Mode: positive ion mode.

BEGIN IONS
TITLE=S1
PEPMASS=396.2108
110.034 12 C4H4N3O+
110.072 15
113.071 11 C5H9N2O+
120.079 17 C8H10N+
122.991 15 C2H3O6+
136.075 15 C8H10NO+
142.121 31
143.125 13
156.075 14
157.000 11 C5H3NO5+•
165.053 19
171.075 15 C7H11N2O3+
182.079 14
187.144 100 C9H19N2O2+
188.145 19
215.139 13 C10H19N2O3+
220.055 12 C6H10N3O6+
239.100 15 C11H15N2O4+
244.171 16
259.986 12
281.116 12 C18H17O3+
372.160 11
END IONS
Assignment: Ion formula probably C19H30N3O6+. This scan alone may not settle the call. tR 2.8 min.
Structure candidates for C19H29N3O6 [M+H]+, most likely first: Thr-Ile-Tyr, CCC(C)C(NC(=O)C(N)C(C)O)C(=O)NC(Cc1ccc(O)cc1)C(=O)O: 5% | Thr-Leu-Tyr, CC(C)CC(NC(=O)C(N)C(C)O)C(=O)NC(Cc1ccc(O)cc1)C(=O)O: 5% | not listed: 90%

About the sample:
The study covers: Homo sapiens, Rattus norvegicus
Mass spectrometer: maXis
Preparation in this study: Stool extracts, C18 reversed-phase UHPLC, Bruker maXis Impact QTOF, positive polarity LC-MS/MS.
Material: stool
Method: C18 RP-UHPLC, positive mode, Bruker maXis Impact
Data set: Global Stool Dataset - C18-LC-MS/MS Positive polarity
Tags: Stool
Repository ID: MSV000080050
